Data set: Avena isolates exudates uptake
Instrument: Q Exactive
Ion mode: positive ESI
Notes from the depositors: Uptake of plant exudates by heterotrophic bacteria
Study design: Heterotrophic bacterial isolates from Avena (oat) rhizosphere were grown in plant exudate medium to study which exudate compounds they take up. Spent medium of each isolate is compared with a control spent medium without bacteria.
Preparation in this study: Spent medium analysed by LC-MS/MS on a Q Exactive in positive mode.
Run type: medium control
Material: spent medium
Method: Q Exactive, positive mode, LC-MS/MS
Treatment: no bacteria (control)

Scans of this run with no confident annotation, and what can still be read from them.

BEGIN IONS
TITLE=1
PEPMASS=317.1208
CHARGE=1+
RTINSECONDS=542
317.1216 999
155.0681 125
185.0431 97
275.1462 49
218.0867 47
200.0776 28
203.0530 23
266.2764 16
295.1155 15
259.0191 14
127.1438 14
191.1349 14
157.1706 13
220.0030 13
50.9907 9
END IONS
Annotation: No confident formula. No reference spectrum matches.

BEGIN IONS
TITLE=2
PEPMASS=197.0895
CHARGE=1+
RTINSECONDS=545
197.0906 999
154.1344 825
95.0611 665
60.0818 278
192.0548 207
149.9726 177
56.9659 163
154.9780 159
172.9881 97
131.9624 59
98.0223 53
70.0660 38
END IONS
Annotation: Low-mass fragments fit 60.0818 C3H10N+. No confident formula. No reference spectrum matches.

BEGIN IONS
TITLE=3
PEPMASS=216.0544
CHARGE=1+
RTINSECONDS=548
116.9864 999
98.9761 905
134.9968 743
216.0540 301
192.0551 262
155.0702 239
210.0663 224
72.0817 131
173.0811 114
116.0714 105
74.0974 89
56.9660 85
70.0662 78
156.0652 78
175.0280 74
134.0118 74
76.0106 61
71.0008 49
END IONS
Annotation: Reads as calcium adduct ion (CaC7H14NO4+).

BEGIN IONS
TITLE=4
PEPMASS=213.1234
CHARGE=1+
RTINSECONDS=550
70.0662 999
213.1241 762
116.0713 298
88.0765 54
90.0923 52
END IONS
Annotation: Low-mass fragments fit 116.0713 C5H10NO2+, 90.0923 C4H12NO+, 88.0765 C4H10NO+, 70.0662 C4H8N+. No confident formula. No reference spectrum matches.

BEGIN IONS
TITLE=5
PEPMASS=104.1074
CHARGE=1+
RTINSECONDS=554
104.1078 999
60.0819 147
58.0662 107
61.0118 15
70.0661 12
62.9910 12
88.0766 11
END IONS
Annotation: Low-mass fragments fit 88.0766 C4H10NO+, 60.0819 C3H10N+. No confident formula. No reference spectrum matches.

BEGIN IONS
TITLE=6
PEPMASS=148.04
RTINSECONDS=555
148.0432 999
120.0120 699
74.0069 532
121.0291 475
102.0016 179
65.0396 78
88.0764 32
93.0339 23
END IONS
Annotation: Low-mass fragments fit 65.0396 C5H5+. No confident formula. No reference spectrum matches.

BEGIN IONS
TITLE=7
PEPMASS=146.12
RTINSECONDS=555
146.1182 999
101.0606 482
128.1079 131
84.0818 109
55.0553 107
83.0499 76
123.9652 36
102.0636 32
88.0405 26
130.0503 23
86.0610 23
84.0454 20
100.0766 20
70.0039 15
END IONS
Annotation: Low-mass fragments fit 128.1079 C7H14NO+, 101.0606 C5H9O2+, 88.0405 C3H6NO2+, 84.0818 C5H10N+, 55.0553 C4H7+. No confident formula. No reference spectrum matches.

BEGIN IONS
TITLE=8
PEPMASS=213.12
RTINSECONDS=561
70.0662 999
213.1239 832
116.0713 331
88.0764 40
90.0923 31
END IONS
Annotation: Low-mass fragments fit 116.0713 C5H10NO2+. No confident formula. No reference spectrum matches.

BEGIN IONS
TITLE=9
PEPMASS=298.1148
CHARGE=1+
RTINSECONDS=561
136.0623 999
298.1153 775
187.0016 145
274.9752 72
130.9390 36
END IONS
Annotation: Low-mass fragments fit 136.0623 C5H6N5+. No confident formula. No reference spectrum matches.

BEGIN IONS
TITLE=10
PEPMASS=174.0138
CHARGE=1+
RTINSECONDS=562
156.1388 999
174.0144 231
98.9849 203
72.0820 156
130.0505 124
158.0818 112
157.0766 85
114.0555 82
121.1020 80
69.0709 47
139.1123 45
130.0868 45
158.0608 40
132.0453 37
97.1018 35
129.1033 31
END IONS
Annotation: No confident formula. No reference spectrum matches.

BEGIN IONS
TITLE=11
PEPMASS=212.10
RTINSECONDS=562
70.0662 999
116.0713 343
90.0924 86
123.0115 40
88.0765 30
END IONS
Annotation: Low-mass fragments fit 116.0713 C5H10NO2+, 90.0924 C4H12NO+, 70.0662 C4H8N+. No confident formula. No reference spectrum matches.

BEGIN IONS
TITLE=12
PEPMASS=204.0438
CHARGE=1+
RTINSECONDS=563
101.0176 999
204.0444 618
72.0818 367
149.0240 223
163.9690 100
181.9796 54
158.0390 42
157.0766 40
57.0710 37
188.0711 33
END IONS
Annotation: Low-mass fragments fit 72.0818 C4H10N+. No confident formula. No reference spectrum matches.

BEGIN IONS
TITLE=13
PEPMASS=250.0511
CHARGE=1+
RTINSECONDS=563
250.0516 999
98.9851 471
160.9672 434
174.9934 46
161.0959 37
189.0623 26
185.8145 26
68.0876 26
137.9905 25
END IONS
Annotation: Reads as inorganic or metal-containing ion.

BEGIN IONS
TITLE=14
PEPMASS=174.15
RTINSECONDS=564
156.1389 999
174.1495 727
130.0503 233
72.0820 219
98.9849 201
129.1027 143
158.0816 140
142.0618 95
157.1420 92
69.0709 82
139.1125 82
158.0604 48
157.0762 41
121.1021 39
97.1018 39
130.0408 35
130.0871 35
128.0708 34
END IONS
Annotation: Low-mass fragments fit 156.1389 C9H18NO+, 69.0709 C5H9+. No confident formula. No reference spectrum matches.

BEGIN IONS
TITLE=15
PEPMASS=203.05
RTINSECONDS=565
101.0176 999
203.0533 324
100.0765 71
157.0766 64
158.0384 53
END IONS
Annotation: Low-mass fragments fit 157.0766 C10H9N2+, 100.0765 C5H10NO+. No confident formula. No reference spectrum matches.

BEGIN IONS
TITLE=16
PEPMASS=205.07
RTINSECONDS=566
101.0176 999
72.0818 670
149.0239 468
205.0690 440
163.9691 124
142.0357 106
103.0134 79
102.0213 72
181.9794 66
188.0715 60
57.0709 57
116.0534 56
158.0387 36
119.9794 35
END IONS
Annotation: Low-mass fragments fit 57.0709 C4H9+. No confident formula. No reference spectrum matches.

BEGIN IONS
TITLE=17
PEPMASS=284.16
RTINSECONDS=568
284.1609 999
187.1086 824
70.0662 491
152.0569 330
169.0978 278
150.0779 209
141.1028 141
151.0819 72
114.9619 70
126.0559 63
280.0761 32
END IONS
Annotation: Low-mass fragments fit 126.0559 C6H8NO2+, 70.0662 C4H8N+. No confident formula. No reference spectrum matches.

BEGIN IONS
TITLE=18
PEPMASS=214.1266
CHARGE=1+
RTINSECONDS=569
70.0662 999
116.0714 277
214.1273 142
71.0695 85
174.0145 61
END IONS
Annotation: Tentatively Pro-Pro, O=C(O)C1CCCN1C(=O)C1CCCN1 or a related isomer (C10H16N2O3, [M+H]+). Class: Carboxylic acids and derivatives. What was isolated is the M+1 isotope of that ion.

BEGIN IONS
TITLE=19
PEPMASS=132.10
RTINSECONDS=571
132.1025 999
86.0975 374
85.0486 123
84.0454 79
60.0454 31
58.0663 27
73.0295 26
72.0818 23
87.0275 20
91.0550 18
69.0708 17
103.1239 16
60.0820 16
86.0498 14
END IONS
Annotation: Low-mass fragments fit 60.0454 C2H6NO+. No confident formula. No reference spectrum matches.

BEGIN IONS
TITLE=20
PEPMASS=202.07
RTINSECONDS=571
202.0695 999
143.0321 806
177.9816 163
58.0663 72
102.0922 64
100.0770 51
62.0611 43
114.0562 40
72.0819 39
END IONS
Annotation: Low-mass fragments fit 102.0922 C5H12NO+, 100.0770 C5H10NO+, 62.0611 C2H8NO+. No confident formula. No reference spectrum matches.

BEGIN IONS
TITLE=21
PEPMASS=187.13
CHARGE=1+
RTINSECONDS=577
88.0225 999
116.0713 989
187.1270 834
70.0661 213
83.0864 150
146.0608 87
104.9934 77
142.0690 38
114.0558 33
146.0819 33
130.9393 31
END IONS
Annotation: No confident formula. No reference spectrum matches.

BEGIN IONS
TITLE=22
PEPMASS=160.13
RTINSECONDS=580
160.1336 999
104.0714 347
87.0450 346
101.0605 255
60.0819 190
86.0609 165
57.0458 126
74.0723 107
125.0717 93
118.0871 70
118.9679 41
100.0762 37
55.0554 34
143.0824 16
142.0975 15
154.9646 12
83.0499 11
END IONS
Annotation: No confident formula. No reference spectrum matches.

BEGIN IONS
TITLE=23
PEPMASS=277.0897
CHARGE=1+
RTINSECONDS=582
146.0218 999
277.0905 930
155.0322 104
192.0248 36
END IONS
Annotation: No confident formula. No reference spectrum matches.

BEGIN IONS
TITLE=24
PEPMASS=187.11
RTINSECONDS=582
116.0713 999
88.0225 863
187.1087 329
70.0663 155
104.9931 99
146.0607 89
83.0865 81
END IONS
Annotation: Low-mass fragments fit 116.0713 C5H10NO2+, 83.0865 C6H11+, 70.0663 C4H8N+. No confident formula. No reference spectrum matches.

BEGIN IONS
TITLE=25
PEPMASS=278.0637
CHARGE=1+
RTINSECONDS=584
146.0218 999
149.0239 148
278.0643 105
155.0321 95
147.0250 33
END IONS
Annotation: No confident formula. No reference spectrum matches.
